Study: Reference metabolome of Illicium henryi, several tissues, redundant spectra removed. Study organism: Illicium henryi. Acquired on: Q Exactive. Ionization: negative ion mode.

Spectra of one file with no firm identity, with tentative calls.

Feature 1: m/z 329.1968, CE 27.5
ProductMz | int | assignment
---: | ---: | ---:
59.014 | 100 | C2H3O2-
Assignment: Ion C17H29O6-, likely [M-H]- of C17H30O6; structure open.

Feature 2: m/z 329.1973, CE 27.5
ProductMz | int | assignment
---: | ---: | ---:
59.014 | 100 | C2H3O2-
233.155 | 6 | C15H21O2-
Assignment: Ion formula probably C17H29O6-.
Possible structures for C15H26O4 [M+CH3COO]- (probability): 12-Hydroxy-6-epi-albrassitriol, CC1(C)CCCC2(C)C1C(O)C=C(CO)C2(O)CO (0.34); not listed (0.66)

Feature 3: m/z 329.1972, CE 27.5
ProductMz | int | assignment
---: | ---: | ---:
59.014 | 100 | C2H3O2-
163.113 | 5 | C11H15O-
Assignment: Ion formula probably C17H29O6-.

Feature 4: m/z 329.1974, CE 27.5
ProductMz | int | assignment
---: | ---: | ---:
59.014 | 100 | C2H3O2-
Assignment: Ion C17H29O6-, likely [M-H]- of C17H30O6; structure open.

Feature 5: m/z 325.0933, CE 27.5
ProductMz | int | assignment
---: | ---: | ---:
59.014 | 10 | C2H3O2-
117.035 | 25 | C8H5O-
119.050 | 5 | C8H7O-
145.030 | 100 | C9H5O2-
163.040 | 5 | C9H7O3-
325.093 | 5 | C15H17O8- (precursor)
Assignment: [M-H]- of C15H18O8; a weak lead is O=C(C=Cc1ccc(O)cc1)OC1C(O)OC(CO)C(O)C1O or something close to it.
Possible structures for C15H18O8 [M-H]- (probability): O=C(C=Cc1ccc(O)cc1)OC1C(O)OC(CO)C(O)C1O (0.22); O=C(C=Cc1ccc(O)cc1)OC1C(CO)OC(O)C(O)C1O (0.03); not listed (0.75)

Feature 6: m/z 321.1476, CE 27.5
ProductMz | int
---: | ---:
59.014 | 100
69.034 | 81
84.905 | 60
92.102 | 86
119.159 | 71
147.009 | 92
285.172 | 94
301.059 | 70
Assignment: Ion formula probably C15H26ClO5-.

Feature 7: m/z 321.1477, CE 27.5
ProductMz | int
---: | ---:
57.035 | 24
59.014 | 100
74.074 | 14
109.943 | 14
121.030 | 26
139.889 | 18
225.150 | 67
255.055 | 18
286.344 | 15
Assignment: By mass alone: 59.014 C2H3O2-, 57.035 C3H5O-. Formula candidates: C14H26O6P- 0.30.

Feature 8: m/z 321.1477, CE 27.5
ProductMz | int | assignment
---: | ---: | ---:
59.014 | 18 | C2H3O2-
73.029 | 22 | C3H5O2-
153.831 | 15 | 
239.166 | 17 | C14H23O3-
285.171 | 100 | C15H25O5-
307.711 | 17 | 
321.145 | 33 | C15H26ClO5- (precursor)
Assignment: Ion formula probably C15H26ClO5-.

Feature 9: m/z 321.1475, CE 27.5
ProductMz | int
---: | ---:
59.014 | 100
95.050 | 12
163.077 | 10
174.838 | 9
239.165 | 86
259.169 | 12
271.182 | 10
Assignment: By mass alone: 95.050 C6H7O-, 59.014 C2H3O2-.

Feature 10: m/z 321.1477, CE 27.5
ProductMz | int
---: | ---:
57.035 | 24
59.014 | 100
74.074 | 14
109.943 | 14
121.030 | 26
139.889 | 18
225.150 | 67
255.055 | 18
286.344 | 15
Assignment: By mass alone: 59.014 C2H3O2-, 57.035 C3H5O-. Formula candidates: C14H26O6P- 0.30.

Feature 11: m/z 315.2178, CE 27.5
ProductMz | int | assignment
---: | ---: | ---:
59.014 | 100 | C2H3O2-
125.024 | 10 | C6H5O3-
143.050 | 7 | C10H7O-
159.045 | 8 | 
187.040 | 9 | 
203.035 | 9 | 
213.020 | 9 | 
215.036 | 9 | 
259.025 | 14 | 
287.020 | 77 | 
Assignment: Ion formula probably C17H31O5-.

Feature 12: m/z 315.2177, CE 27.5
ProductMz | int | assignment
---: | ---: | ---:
59.014 | 100 | C2H3O2-
255.197 | 9 | C15H27O3-
Assignment: Ion C17H31O5-, likely [M-H]- of C17H32O5; structure open.

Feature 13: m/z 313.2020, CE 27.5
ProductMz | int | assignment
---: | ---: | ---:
59.014 | 100 | C2H3O2-
Assignment: Ion C17H29O5-, likely [M-H]- of C17H30O5; structure open.

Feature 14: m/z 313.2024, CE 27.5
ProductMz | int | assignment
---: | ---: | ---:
59.014 | 100 | C2H3O2-
Assignment: Ion C17H29O5-, likely [M-H]- of C17H30O5; structure open.

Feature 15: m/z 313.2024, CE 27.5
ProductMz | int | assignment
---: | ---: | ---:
59.014 | 100 | C2H3O2-
165.129 | 4 | C11H17O-
Assignment: Ion C17H29O5-, likely [M-H]- of C17H30O5; structure open.
